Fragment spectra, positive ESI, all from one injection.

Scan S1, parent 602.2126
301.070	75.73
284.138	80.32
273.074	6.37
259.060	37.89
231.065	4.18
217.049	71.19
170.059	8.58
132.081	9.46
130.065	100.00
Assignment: By mass alone: 132.081 C9H10N+, 130.065 C9H8N+. Commonly read as 130.065 (indole methylene), though other structures fit. tR 1262 s.

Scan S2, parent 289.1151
289.115	100.00 <C13H18N2NaO4+ precursor>
271.142	16.55
271.099	3.83
247.104	8.29 <C11H16N2NaO3+>
243.149	8.86
229.084	5.09 <C12H14NaO3+>
202.083	6.73 <C10H13NNaO2+>
201.100	27.05 <C10H14N2NaO+>
200.094	7.39 <C12H12N2O+•>
164.107	7.86 <C10H14NO+>
Assignment: Best ion formula, uncertain: C13H18N2NaO4+. tR 1262 s.

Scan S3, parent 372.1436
372.143	99.56 <C20H22NO6+ precursor>
355.116	47.85 <C20H19O6+>
354.133	18.86 <C20H20NO5+>
336.121	13.15 <C20H18NO4+>
261.075	43.87 <C14H13O5+>
219.064	100.00 <C12H11O4+>
215.069	31.01 <C13H11O3+>
138.054	12.70 <C7H8NO2+>
121.028	17.93 <C7H5O2+>
70.066	22.31 <C4H8N+>
Assignment: Likely formula C20H21NO6 ([M+H]+, ion C20H22NO6+). tR 1259 s.

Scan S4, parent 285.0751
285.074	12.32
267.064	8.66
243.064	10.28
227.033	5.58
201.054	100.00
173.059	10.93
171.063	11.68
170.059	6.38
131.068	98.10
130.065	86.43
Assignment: Likely formula C16H12O5 ([M+H]+, ion C16H13O5+). Some main peaks are unassigned, so the spectrum may be mixed. tR 1262 s.

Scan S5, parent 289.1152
289.115	100.00 <C13H18N2NaO4+ precursor>
271.143	19.73
271.098	5.47
247.105	4.53 <C11H16N2NaO3+>
243.149	8.09
229.085	5.11
201.101	24.05 <C12H13N2O+>
200.094	4.52 <C12H12N2O+•>
174.091	5.58 <C11H12NO+>
164.107	11.00 <C10H14NO+>
Assignment: Best ion formula, uncertain: C13H18N2NaO4+. tR 1260 s.

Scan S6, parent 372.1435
372.143	93.95 <C20H22NO6+ precursor>
355.116	48.44 <C20H19O6+>
354.132	22.71 <C20H20NO5+>
336.121	19.08 <C20H18NO4+>
261.075	39.65 <C14H13O5+>
219.065	100.00 <C12H11O4+>
215.070	24.56 <C13H11O3+>
121.028	17.33 <C7H5O2+>
95.049	16.36 <C6H7O+>
70.066	22.20 <C4H8N+>
Assignment: Likely formula C20H21NO6 ([M+H]+, ion C20H22NO6+). tR 1261 s.

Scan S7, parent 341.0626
341.062	100.00 <C16H14NaO7+ precursor>
299.052	8.72 <C14H12NaO6+>
297.072	8.30 <C15H14NaO5+>
257.041	28.93 <C12H10NaO5+>
217.010	20.76 <C9H6NaO5+>
211.981	3.46
78.942	3.10
77.075	3.45
60.013	2.46
55.928	2.76
Assignment: [M+Na]+ of C16H14O7; best candidate, uncertain: SEK-4b, Cc1cc(O)cc2c1C(=O)CC(O)(Cc1cc(O)cc(=O)o1)O2. tR 1261 s.
Possible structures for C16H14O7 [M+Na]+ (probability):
  SEK-4b, Cc1cc(O)cc2c1C(=O)CC(O)(Cc1cc(O)cc(=O)o1)O2 (64%)
  none of these (36%)

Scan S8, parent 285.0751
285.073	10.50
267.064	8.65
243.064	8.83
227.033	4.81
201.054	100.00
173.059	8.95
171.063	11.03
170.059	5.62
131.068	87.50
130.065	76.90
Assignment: Best ion formula, uncertain: C16H13O5+. A better scan would help confirm this. Some main peaks are unassigned, so the spectrum may be mixed. tR 1260 s.

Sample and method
Species: Streptomyces coelicolor
MS platform: Diones UltiMate 3000
Preparation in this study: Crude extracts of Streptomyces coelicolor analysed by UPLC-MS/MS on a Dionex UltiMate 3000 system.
Project: Streptomyces data August 2019
